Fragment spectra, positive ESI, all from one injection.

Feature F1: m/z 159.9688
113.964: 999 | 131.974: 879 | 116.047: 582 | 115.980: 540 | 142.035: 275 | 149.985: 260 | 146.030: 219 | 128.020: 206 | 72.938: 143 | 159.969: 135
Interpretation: Reads as inorganic or metal-containing ion. Retention 212 s.

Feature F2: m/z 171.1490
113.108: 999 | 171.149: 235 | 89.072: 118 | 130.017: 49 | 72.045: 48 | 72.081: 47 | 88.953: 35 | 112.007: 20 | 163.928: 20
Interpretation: Ion C9H19N2O+, likely [M+H]+ of C9H18N2O; structure open. Retention 178 s.
Peaks:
  m/z 72.045 C3H6NO+
  m/z 72.081 C4H10N+
  m/z 89.072 C3H9N2O+
  m/z 113.108 C6H13N2+
  m/z 171.149 precursor

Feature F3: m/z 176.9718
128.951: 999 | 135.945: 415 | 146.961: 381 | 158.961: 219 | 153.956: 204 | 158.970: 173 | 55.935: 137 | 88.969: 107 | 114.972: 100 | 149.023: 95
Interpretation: Reads as inorganic or metal-containing ion. Retention 190 s.

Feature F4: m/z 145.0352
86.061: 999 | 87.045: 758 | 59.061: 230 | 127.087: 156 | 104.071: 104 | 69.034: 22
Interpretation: No annotation. Retention 193 s.

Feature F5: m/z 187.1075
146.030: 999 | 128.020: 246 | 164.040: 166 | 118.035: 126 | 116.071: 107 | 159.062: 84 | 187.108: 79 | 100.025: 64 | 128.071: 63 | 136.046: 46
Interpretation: The ion is C8H15N2O3+. A better scan would help confirm this. Much of the strong signal is not assigned to this ion. Retention 219 s.

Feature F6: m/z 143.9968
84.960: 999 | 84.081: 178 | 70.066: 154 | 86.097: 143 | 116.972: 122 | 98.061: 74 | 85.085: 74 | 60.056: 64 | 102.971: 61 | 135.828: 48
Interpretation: Probably not a sample metabolite as such: calcium adduct ion, CaC3H6NO3+. A better scan would help confirm this. Retention 193 s.

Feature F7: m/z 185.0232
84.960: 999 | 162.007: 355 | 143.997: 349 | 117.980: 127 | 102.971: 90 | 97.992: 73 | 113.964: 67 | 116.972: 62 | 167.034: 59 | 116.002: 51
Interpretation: Probably not a sample metabolite as such: calcium adduct ion, CaC5H9N2O3+. Retention 221 s.

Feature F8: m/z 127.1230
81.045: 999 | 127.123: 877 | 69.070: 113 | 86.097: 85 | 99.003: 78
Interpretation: Ion formula probably C7H15N2+. May be an in-source fragment. Retention 182 s.

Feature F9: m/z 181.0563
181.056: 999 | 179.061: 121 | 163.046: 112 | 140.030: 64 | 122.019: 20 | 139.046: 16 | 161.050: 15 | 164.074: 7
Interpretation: Neutral losses: H2O to 163.046, HF to 161.050, C2H2O to 139.046. Retention 214 s.

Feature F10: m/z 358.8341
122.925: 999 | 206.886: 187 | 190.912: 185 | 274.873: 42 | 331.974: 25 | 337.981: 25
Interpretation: Reads as inorganic or metal-containing ion. Retention 180 s.

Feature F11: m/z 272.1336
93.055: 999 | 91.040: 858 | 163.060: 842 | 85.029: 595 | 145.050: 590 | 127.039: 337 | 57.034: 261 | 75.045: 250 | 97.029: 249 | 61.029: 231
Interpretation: [M+NH4]+ of C9H18O8; a weak lead is 2-(alpha-galactosyl)glycerol, OCC(CO)OC1OC(CO)C(O)C(O)C1O or something close to it. Class: Glycerolipids. Retention 198 s.
Peaks:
  m/z 57.034 C3H5O+
  m/z 61.029 C2H5O2+
  m/z 75.045 C3H7O2+
  m/z 85.029 C4H5O2+
  m/z 91.040 C3H7O3+
  m/z 93.055 C3H9O3+
  m/z 97.029 C5H5O2+
  m/z 127.039 C6H7O3+
  m/z 145.050 C6H9O4+
  m/z 163.060 C6H11O5+
Chance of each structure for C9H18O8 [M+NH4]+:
  2-(alpha-galactosyl)glycerol, OCC(CO)OC1OC(CO)C(O)C(O)C1O: 53%
  OCC(O)COC1OC(CO)C(O)C(O)C1O: 19%
  none of these: 28%

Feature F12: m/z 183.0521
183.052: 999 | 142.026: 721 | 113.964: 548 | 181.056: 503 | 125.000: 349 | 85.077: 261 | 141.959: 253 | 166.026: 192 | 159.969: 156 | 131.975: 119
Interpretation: Neutral losses: NH3 to 166.026, H3PO4 to 85.077. Small ions: 85.077 C4H9N2+. Retention 221 s.

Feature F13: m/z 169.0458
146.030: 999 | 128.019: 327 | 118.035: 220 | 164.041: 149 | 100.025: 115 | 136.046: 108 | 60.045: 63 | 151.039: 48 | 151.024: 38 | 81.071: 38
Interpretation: Probably not a sample metabolite as such: magnesium adduct ion, MgC5H9N2O3+. Retention 218 s.

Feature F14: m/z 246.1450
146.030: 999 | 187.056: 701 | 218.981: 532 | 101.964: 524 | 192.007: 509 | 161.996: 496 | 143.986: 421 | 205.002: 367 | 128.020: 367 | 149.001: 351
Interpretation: Ion formula probably C10H20N3O4+. Another ion of the same compound would help confirm this. Much of the strong signal is not assigned to this ion. Retention 217 s.

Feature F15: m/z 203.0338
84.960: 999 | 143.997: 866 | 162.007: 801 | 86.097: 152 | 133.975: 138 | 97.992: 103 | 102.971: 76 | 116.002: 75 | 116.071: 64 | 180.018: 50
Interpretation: Probably not a sample metabolite as such: calcium adduct ion, CaC5H11N2O4+. Retention 212 s.

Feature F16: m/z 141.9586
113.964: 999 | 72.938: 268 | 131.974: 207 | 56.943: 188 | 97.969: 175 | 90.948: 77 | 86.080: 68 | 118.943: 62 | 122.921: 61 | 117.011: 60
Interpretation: Reads as inorganic or metal-containing ion. Retention 178 s.

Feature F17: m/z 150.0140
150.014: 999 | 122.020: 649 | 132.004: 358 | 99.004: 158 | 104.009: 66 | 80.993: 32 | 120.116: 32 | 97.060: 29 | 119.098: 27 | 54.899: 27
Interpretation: Neutral losses: H2O to 132.004, CO to 122.020, CH2O2 to 104.009. Retention 181 s.

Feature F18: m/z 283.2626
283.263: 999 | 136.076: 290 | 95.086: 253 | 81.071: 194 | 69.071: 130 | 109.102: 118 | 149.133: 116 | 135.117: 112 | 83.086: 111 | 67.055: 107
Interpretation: The ion is C18H35O2+. Retention 212 s.
Peaks:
  m/z 67.055 C5H7+
  m/z 69.071 C5H9+
  m/z 81.071 C6H9+
  m/z 83.086 C6H11+
  m/z 95.086 C7H11+
  m/z 109.102 C8H13+
  m/z 135.117 C10H15+
  m/z 149.133 C11H17+
  m/z 283.263 precursor

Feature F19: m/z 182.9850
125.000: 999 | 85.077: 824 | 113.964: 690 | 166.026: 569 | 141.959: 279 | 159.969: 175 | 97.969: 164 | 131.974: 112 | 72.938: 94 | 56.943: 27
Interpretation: Reads as inorganic or metal-containing ion. A better scan would help confirm this. Retention 207 s.

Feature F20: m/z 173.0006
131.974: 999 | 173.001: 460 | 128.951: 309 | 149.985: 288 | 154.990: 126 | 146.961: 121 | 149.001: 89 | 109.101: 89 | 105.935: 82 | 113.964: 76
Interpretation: Reads as inorganic or metal-containing ion. Retention 217 s.

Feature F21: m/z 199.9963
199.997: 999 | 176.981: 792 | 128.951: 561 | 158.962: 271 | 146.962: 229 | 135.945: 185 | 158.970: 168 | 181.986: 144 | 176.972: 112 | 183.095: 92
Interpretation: Reads as inorganic or metal-containing ion. Retention 184 s.

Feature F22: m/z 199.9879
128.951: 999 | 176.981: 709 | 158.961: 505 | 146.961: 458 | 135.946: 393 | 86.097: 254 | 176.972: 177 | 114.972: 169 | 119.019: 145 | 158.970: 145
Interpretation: Reads as inorganic or metal-containing ion. Retention 209 s.

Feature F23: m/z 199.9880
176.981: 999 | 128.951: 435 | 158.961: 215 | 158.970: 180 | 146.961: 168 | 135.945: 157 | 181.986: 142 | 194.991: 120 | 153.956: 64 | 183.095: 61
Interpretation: Reads as inorganic or metal-containing ion. Retention 185 s.

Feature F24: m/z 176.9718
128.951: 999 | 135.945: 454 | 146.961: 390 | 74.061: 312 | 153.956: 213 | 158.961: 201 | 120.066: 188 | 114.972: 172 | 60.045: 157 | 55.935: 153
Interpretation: Reads as inorganic or metal-containing ion. Retention 179 s.

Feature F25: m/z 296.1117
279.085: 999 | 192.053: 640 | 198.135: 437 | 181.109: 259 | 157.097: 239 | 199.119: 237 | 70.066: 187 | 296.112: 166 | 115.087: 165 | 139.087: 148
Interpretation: Ion formula probably C8H19N5O5P+. Retention 188 s.
Peaks:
  m/z 70.066 C4H8N+
  m/z 115.087 C5H11N2O+
  m/z 139.087 C7H11N2O+
  m/z 157.097 C7H13N2O2+
  m/z 192.053 C5H11N3O3P+
  m/z 198.135 C8H16N5O+
  m/z 199.119 C8H15N4O2+
  m/z 279.085 C8H16N4O5P+
  m/z 296.112 precursor
Chance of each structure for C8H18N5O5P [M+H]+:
  CC(=O)NC(CCCNC(=N)NP(=O)(O)O)C(N)=O (in silico): 13%
  none of these: 87%

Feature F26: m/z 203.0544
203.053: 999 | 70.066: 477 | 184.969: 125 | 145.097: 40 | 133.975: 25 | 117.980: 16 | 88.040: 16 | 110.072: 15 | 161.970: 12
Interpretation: Unassigned. Retention 188 s.

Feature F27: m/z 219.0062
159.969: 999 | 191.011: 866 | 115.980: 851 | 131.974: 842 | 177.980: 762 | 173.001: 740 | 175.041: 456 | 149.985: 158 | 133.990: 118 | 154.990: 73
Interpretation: Reads as inorganic or metal-containing ion. Retention 218 s.

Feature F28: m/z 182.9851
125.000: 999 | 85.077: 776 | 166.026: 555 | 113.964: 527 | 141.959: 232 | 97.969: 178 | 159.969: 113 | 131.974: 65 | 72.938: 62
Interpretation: Reads as inorganic or metal-containing ion. A better scan would help confirm this. Retention 195 s.

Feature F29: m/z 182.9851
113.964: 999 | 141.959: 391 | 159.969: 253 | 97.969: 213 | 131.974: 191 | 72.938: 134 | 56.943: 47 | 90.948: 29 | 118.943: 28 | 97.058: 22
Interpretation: Reads as inorganic or metal-containing ion. Retention 174 s.

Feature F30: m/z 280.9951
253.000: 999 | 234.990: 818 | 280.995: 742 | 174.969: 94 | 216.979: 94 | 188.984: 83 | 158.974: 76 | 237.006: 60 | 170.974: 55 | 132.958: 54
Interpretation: Reads as inorganic or metal-containing ion. Retention 186 s.

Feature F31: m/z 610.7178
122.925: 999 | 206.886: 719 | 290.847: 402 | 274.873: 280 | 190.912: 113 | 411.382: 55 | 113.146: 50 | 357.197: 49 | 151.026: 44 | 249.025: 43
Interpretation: Reads as inorganic or metal-containing ion. Retention 178 s.

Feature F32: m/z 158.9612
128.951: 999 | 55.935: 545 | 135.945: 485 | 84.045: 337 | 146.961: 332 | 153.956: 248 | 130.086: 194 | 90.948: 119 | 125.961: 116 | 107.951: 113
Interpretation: Reads as inorganic or metal-containing ion. Retention 177 s.

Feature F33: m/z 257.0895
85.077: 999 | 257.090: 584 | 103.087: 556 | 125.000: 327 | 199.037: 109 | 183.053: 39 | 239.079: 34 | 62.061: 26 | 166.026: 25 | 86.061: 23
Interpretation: Ion formula probably C7H18N2O6P+. Retention 200 s.
Peaks:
  m/z 85.077 C4H9N2+
  m/z 103.087 C4H11N2O+
  m/z 125.000 C2H6O4P+
  m/z 199.037 C5H12O6P+
  m/z 257.090 precursor

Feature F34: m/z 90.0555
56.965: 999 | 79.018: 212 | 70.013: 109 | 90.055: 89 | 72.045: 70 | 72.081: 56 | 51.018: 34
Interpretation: Ion formula probably C3H8NO2+. Much of the strong signal is not assigned to this ion. Retention 205 s.

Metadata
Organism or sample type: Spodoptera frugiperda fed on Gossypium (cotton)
Instrument: Q Exactive
Preparation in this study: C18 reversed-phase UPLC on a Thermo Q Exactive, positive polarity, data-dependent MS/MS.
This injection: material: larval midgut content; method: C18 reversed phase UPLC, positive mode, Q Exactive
Dataset: Massive Cotton pos gutcontent faeces
